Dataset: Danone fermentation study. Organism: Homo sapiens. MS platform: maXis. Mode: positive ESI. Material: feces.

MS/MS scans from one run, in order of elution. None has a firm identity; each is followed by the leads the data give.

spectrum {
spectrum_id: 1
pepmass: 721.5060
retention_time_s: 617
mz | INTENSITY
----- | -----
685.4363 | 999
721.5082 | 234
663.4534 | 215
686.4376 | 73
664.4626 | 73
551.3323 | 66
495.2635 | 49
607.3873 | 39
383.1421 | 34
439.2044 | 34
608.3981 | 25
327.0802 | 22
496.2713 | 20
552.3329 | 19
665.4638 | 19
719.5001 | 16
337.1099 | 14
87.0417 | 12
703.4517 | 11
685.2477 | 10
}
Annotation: Best ion formula, uncertain: C44H70N2O4P+. This ion alone may not settle the call. Much of the strong signal is not assigned to this ion.

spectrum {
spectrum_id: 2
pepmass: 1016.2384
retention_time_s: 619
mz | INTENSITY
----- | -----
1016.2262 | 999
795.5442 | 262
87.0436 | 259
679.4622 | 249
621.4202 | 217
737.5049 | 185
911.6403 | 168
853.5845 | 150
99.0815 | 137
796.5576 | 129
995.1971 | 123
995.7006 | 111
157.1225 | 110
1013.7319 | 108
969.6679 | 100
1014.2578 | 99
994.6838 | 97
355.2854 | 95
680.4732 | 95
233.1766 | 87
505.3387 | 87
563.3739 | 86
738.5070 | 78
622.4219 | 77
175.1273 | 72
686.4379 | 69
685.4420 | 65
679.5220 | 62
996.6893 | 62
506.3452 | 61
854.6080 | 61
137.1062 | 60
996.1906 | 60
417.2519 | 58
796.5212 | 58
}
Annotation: Small ions: 157.1225 C9H17O2+, 87.0436 C4H7O2+.

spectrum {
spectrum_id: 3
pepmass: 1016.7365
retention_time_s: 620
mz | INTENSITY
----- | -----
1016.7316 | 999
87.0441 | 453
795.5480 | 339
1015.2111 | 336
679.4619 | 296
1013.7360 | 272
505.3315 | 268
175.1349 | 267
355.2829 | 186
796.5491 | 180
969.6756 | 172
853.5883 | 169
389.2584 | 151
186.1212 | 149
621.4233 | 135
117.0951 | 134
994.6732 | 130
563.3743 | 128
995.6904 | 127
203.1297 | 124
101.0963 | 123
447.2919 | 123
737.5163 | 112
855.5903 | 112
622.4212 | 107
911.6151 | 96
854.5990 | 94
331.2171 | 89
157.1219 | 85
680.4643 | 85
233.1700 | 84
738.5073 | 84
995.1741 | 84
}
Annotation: Small ions: 101.0963 C6H13O+, 87.0441 C4H7O2+.

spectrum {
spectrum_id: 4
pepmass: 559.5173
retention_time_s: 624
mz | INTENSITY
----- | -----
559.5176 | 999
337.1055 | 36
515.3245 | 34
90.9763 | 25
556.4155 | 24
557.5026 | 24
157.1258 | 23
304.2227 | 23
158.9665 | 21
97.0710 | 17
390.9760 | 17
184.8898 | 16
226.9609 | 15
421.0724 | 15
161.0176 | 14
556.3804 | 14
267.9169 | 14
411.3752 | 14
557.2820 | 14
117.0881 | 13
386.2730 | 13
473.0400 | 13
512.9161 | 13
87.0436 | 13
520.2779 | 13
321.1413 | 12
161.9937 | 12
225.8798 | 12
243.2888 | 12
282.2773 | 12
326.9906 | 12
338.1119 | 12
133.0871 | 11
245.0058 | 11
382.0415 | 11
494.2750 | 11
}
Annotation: Composition C34H68N2NaO2+; not identified further. This ion alone may not settle the call.

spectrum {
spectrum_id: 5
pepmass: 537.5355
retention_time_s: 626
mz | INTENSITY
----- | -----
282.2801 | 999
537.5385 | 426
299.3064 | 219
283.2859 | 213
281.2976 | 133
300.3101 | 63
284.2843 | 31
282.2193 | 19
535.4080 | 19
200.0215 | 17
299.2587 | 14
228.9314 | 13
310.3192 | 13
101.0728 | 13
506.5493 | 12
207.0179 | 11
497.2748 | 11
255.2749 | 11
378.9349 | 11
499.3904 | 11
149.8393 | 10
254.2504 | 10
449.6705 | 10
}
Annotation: Tentatively N-[2-(hexadecanoylamino)ethyl]hexadecanamide, CCCCCCCCCCCCCCCC(=O)NCCNC(=O)CCCCCCCCCCCCCCC or a related isomer (C34H68N2O2, [M+H]+). This scan alone may not settle the call. Estimated probability 0.70.
Ranked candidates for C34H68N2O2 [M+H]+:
0.70 N-[2-(hexadecanoylamino)ethyl]hexadecanamide, CCCCCCCCCCCCCCCC(=O)NCCNC(=O)CCCCCCCCCCCCCCC
0.30 not listed

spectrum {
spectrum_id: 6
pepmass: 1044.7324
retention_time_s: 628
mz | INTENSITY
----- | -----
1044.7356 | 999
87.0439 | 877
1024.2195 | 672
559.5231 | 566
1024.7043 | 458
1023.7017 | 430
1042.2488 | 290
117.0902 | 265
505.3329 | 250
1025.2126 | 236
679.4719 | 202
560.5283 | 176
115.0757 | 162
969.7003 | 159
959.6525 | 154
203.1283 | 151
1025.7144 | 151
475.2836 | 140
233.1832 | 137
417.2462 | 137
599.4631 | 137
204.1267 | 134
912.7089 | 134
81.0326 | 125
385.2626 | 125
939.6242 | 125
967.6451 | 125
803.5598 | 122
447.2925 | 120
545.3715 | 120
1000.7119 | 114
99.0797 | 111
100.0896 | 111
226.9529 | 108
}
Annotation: Losses from the precursor: C2H5NO2 to 969.7003. Small ions: 115.0757 C6H11O2+, 87.0439 C4H7O2+.

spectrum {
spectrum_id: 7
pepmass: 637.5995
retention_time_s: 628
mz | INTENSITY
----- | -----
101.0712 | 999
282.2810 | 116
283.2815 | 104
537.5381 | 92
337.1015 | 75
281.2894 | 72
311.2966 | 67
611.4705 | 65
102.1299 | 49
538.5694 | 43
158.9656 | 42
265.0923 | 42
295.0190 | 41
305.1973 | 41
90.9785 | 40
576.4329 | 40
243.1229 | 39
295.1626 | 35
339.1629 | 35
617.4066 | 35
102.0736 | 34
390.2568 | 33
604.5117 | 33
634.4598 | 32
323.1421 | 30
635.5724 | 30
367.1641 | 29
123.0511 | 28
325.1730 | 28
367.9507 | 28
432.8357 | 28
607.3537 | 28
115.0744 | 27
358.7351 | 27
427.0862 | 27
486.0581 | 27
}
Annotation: Reads as inorganic or metal-containing ion. This scan alone may not settle the call. Estimated probability 0.78.

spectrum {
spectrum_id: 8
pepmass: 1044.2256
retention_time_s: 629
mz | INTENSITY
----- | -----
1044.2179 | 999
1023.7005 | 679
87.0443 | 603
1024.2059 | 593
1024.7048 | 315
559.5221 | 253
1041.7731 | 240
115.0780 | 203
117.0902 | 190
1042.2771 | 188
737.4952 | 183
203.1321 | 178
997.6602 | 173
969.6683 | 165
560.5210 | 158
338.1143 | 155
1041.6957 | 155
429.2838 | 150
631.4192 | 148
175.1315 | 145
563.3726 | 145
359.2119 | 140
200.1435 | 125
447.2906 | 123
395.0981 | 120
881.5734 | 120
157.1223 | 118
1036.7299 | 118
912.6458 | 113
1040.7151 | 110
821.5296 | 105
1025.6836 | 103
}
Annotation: Small ions: 157.1223 C9H17O2+, 87.0443 C4H7O2+.

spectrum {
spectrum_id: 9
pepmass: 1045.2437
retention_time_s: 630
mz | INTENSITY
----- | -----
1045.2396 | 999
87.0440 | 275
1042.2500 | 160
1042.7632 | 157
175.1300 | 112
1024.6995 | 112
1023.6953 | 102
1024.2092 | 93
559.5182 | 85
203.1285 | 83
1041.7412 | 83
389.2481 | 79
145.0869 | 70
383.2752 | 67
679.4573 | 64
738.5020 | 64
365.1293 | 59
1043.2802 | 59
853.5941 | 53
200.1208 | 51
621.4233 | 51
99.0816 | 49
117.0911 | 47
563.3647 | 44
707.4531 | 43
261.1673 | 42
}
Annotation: Small ions: 117.0911 C6H13O2+, 87.0440 C4H7O2+.

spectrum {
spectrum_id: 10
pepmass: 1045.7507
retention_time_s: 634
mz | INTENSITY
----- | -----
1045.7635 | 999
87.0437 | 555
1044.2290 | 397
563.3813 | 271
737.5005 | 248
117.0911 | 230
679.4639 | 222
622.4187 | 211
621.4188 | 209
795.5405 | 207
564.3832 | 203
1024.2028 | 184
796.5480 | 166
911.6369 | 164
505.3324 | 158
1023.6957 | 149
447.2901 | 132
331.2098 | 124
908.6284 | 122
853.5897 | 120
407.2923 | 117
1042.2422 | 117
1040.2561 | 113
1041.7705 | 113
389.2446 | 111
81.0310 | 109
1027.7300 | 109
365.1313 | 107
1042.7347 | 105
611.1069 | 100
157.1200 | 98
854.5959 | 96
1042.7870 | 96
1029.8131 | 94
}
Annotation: Small ions: 117.0911 C6H13O2+, 87.0437 C4H7O2+.

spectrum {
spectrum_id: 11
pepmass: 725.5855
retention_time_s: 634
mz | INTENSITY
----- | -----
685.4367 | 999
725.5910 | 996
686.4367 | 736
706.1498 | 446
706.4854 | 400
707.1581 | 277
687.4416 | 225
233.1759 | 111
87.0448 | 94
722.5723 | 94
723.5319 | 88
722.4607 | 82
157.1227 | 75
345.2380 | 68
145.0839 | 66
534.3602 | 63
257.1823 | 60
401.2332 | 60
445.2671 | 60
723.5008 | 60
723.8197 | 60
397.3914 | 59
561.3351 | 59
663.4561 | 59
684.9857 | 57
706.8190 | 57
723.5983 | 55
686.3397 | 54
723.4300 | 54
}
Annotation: Small ions: 157.1227 C9H17O2+, 87.0448 C4H7O2+.

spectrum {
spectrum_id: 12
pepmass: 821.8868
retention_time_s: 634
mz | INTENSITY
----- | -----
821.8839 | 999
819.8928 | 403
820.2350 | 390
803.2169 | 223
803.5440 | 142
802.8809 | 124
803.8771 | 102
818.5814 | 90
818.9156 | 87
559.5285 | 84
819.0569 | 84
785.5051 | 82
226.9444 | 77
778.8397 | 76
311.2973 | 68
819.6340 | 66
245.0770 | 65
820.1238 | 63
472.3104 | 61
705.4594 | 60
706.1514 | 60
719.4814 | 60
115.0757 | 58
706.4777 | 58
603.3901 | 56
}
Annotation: Losses from the precursor: H2O to 803.8771. Small ions: 115.0757 C6H11O2+.

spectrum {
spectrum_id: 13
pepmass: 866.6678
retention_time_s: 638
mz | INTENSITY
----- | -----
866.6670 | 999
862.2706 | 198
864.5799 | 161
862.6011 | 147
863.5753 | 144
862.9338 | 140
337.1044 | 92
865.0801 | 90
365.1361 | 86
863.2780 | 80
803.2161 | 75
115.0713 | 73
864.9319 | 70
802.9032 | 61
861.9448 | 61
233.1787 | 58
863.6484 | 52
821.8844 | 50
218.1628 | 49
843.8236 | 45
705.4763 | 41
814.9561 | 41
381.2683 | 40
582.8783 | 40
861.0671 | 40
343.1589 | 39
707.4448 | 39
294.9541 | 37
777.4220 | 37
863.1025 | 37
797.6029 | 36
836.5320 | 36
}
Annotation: Best ion formula, uncertain: C48H93NNaO10+. This ion alone may not settle the call.

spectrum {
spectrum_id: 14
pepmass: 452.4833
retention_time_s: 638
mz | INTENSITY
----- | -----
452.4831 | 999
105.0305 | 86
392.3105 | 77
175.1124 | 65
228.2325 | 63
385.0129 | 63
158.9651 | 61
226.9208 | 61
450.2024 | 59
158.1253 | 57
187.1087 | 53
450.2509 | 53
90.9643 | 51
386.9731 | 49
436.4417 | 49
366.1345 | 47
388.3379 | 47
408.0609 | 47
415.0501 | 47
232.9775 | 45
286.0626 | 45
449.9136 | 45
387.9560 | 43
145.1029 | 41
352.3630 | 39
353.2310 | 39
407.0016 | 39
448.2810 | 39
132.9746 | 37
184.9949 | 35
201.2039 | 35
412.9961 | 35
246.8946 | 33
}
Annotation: Best ion formula, uncertain: C30H62NO+. This scan alone may not settle the call.

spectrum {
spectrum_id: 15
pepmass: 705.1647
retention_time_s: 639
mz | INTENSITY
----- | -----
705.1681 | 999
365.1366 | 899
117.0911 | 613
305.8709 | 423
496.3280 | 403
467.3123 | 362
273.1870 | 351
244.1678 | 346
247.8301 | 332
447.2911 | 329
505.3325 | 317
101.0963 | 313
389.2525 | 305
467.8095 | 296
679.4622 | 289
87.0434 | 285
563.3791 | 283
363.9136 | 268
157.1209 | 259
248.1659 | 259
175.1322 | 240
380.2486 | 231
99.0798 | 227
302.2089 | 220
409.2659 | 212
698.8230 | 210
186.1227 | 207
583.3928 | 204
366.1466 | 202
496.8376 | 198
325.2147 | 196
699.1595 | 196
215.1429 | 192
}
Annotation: Small ions: 117.0911 C6H13O2+, 101.0963 C6H13O+, 87.0434 C4H7O2+.
